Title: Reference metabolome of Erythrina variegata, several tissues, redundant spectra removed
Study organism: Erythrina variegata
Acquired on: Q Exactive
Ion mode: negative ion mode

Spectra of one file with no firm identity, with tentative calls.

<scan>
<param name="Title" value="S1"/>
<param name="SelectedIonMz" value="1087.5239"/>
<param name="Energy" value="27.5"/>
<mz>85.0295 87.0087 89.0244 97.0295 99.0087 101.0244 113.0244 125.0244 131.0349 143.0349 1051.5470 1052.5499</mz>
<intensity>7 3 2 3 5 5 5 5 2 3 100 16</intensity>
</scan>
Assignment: Neutral losses: HCl to 1051.5470. Small ions: 113.0244 C5H5O3-, 85.0295 C4H5O2-. No confident formula. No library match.

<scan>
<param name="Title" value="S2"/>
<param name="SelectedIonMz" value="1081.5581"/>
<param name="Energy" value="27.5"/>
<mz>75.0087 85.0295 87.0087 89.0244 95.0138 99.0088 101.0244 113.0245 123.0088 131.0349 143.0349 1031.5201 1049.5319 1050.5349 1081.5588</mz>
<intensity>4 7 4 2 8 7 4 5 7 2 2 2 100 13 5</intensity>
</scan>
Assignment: Neutral losses: CH4O to 1049.5319. Small ions: 113.0245 C5H5O3-, 99.0088 C4H3O3-, 95.0138 C5H3O2-, 85.0295 C4H5O2-. No confident formula. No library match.

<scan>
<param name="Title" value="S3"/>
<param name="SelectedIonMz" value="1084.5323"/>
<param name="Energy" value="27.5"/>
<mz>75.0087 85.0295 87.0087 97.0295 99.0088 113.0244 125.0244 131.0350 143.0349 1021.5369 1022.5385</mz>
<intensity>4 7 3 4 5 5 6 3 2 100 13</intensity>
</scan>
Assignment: Small ions: 125.0244 C6H5O3-, 99.0088 C4H3O3-, 85.0295 C4H5O2-. No confident formula. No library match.

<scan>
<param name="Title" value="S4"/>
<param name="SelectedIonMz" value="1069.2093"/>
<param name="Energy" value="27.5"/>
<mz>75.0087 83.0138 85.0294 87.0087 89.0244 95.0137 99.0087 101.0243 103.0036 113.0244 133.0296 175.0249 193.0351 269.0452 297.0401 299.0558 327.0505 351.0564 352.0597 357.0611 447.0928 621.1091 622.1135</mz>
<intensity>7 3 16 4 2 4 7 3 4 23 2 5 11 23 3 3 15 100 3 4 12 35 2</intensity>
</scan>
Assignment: Small ions: 113.0244 C5H5O3-, 99.0087 C4H3O3-, 85.0294 C4H5O2-, 75.0087 C2H3O3-. Commonly read as 113.0244 (hexuronic acid or hexose fragment), though other structures fit. No confident formula. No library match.

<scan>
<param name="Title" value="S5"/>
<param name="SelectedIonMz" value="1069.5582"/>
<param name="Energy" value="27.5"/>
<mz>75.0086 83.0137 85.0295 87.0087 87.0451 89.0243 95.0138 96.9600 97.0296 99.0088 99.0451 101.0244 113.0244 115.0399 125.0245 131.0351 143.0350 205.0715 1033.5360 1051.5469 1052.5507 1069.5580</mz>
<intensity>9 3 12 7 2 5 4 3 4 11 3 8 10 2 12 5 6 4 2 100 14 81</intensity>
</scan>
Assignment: Neutral losses: H2O to 1051.5469. Small ions: 125.0245 C6H5O3-, 113.0244 C5H5O3-, 101.0244 C4H5O3-, 99.0088 C4H3O3-, 87.0087 C3H3O3-, 85.0295 C4H5O2-, 75.0086 C2H3O3-. No confident formula. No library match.

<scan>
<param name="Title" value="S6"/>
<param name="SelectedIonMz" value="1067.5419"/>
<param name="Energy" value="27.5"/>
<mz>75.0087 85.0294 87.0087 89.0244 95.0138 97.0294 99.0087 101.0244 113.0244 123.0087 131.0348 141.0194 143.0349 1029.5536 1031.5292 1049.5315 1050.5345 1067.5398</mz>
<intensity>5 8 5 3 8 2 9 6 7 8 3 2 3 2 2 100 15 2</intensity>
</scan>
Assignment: Neutral losses: H2O to 1049.5315. Small ions: 113.0244 C5H5O3-, 101.0244 C4H5O3-, 99.0087 C4H3O3-, 95.0138 C5H3O2-, 85.0294 C4H5O2-. No confident formula. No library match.

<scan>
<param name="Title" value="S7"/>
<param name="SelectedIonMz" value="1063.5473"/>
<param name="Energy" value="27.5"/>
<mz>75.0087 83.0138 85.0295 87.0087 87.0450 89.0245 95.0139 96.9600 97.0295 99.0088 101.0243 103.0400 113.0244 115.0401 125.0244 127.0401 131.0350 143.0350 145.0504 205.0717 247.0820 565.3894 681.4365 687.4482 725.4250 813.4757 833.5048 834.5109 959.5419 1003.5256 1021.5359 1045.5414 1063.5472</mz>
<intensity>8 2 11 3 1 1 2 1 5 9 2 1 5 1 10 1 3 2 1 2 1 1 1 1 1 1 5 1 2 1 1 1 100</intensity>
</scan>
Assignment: Ion formula probably C55H83O20-. Estimated probability 0.59.
Assigned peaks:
- 75.0087: C2H3O3-
- 83.0138: C4H3O2-
- 85.0295: C4H5O2-
- 87.0087: C3H3O3-
- 87.0450: C4H7O2-
- 89.0245: C3H5O3-
- 95.0139: C5H3O2-
- 97.0295: C5H5O2-
- 99.0088: C4H3O3-
- 101.0243: C4H5O3-
- 103.0400: C4H7O3-
- 113.0244: C5H5O3-
- 115.0401: C5H7O3-
- 125.0244: C6H5O3-
- 127.0401: C6H7O3-
- 131.0350: C5H7O4-
- 143.0350: C6H7O4-
- 145.0504: C6H9O4-
- 205.0717: C8H13O6-
- 247.0820: C10H15O7-
- 681.4365: C41H61O8-
- 687.4482: C40H63O9-
- 725.4250: C42H61O10-
- 833.5048: C46H73O13-
- 959.5419: C52H79O16-
- 1003.5256: C53H79O18-
- 1021.5359: C53H81O19-
- 1045.5414: C55H81O19-
- 1063.5472: C55H83O20- precursor

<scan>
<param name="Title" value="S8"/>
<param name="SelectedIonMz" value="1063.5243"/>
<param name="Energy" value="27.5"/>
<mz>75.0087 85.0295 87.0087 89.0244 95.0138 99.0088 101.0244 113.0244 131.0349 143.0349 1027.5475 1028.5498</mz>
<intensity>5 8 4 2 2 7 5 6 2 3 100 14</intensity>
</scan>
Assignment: Neutral losses: HCl to 1027.5475. Small ions: 113.0244 C5H5O3-, 101.0244 C4H5O3-, 99.0088 C4H3O3-, 85.0295 C4H5O2-. No confident formula. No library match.

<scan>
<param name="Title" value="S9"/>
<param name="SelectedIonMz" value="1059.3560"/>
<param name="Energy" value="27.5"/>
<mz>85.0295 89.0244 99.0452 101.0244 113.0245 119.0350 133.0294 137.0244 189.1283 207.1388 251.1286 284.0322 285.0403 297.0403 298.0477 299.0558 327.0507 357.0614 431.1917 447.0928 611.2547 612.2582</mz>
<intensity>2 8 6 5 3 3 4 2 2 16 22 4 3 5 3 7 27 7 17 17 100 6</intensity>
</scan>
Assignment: Small ions: 101.0244 C4H5O3-, 99.0452 C5H7O2-, 89.0244 C3H5O3-. No confident formula. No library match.

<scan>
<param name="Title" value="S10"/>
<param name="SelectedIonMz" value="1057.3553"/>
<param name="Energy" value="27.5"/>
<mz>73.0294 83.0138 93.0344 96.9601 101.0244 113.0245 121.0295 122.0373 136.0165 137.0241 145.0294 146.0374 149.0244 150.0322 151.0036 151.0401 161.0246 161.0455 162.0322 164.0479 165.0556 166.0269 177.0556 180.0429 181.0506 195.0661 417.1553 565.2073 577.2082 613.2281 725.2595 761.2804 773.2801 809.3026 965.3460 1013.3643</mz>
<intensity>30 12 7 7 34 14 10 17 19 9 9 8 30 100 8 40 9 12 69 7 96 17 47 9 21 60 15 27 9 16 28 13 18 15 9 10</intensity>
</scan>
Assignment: Neutral losses: CO2 to 1013.3643. Small ions: 113.0245 C5H5O3-, 101.0244 C4H5O3-, 93.0344 C6H5O-, 83.0138 C4H3O2-, 73.0294 C3H5O2-. No confident formula. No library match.

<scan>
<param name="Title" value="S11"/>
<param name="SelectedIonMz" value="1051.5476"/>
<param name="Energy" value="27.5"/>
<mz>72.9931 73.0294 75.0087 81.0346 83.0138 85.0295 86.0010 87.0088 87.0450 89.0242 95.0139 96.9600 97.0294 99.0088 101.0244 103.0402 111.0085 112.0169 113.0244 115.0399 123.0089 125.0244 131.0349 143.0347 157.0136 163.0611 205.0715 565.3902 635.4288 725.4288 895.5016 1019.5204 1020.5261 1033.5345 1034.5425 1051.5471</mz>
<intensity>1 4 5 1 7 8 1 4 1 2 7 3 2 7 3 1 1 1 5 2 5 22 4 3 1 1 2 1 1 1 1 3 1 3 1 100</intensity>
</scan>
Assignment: C54H83O20-; most likely C54H84O20 as [M-H]-. No structure assigned. Estimated probability 0.70.
Assigned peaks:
- 72.9931: C2HO3-
- 73.0294: C3H5O2-
- 75.0087: C2H3O3-
- 83.0138: C4H3O2-
- 85.0295: C4H5O2-
- 87.0088: C3H3O3-
- 87.0450: C4H7O2-
- 89.0242: C3H5O3-
- 95.0139: C5H3O2-
- 97.0294: C5H5O2-
- 99.0088: C4H3O3-
- 101.0244: C4H5O3-
- 103.0402: C4H7O3-
- 113.0244: C5H5O3-
- 115.0399: C5H7O3-
- 125.0244: C6H5O3-
- 131.0349: C5H7O4-
- 143.0347: C6H7O4-
- 205.0715: C8H13O6-
- 1019.5204: C53H79O19-
- 1051.5471: C54H83O20- precursor

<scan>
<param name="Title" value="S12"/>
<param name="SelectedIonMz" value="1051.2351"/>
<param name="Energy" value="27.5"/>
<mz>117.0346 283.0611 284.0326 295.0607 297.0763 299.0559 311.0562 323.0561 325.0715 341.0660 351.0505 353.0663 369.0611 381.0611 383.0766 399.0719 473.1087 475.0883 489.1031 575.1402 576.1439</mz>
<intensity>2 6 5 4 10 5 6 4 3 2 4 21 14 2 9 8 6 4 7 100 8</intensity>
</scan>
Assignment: Ion formula probably C49H47O26-. Some main peaks are unassigned, so the spectrum may be mixed.

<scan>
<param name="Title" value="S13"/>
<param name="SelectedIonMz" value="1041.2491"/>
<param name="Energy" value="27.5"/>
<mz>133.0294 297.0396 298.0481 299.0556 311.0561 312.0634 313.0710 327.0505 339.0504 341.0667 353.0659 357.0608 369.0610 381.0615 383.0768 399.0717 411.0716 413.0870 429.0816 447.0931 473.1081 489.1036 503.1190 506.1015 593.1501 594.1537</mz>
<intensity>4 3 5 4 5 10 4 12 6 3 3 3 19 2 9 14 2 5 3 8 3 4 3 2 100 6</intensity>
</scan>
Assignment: Ion formula probably C48H49O26-. Estimated probability 0.76.
Assigned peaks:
- 311.0561: C17H11O6-
- 312.0634: C17H12O6-•
- 313.0710: C17H13O6-
- 327.0505: C17H11O7-
- 339.0504: C18H11O7-
- 369.0610: C19H13O8-
- 383.0768: C20H15O8-
- 399.0717: C20H15O9-
- 413.0870: C21H17O9-
- 447.0931: C21H19O11-
- 593.1501: C27H29O15-

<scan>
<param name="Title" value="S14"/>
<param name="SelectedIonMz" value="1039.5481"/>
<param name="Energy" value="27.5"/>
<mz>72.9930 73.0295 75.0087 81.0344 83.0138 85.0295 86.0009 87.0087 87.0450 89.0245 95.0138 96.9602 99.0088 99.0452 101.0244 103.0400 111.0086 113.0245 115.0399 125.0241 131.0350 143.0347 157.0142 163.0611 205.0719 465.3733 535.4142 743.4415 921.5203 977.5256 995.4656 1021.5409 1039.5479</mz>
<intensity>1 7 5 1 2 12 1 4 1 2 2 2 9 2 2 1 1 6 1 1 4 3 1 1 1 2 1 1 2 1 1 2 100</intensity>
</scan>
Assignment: Ion formula probably C53H83O20-. Estimated probability 0.59.
Assigned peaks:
- 72.9930: C2HO3-
- 73.0295: C3H5O2-
- 75.0087: C2H3O3-
- 81.0344: C5H5O-
- 83.0138: C4H3O2-
- 85.0295: C4H5O2-
- 87.0087: C3H3O3-
- 87.0450: C4H7O2-
- 89.0245: C3H5O3-
- 95.0138: C5H3O2-
- 99.0088: C4H3O3-
- 99.0452: C5H7O2-
- 101.0244: C4H5O3-
- 103.0400: C4H7O3-
- 111.0086: C5H3O3-
- 113.0245: C5H5O3-
- 115.0399: C5H7O3-
- 125.0241: C6H5O3-
- 131.0350: C5H7O4-
- 143.0347: C6H7O4-
- 157.0142: C6H5O5-
- 163.0611: C6H11O5-
- 205.0719: C8H13O6-
- 465.3733: C32H49O2-
- 921.5203: C49H77O16-
- 1021.5409: C53H81O19-
- 1039.5479: C53H83O20- precursor

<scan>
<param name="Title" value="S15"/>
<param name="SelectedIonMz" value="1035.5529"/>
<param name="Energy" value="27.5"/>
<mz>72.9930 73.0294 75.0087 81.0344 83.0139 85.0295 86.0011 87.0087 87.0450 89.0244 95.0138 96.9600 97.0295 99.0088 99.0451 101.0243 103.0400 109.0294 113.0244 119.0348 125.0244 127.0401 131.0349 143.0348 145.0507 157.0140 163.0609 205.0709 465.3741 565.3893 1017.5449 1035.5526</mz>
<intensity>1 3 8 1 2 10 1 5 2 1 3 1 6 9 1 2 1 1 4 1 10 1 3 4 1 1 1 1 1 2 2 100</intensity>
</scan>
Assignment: Neutral losses: H2O to 1017.5449. Small ions: 127.0401 C6H7O3-, 125.0244 C6H5O3-, 113.0244 C5H5O3-, 109.0294 C6H5O2-, 103.0400 C4H7O3-, 101.0243 C4H5O3-, 99.0451 C5H7O2-, 99.0088 C4H3O3-, 97.0295 C5H5O2-, 95.0138 C5H3O2-, 89.0244 C3H5O3-, 87.0450 C4H7O2-, 87.0087 C3H3O3-, 85.0295 C4H5O2-, 83.0139 C4H3O2-, 81.0344 C5H5O-, 75.0087 C2H3O3-, 73.0294 C3H5O2-, 72.9930 C2HO3-. Commonly read as 113.0244 (hexuronic acid or hexose fragment), though other structures fit. No confident formula. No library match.
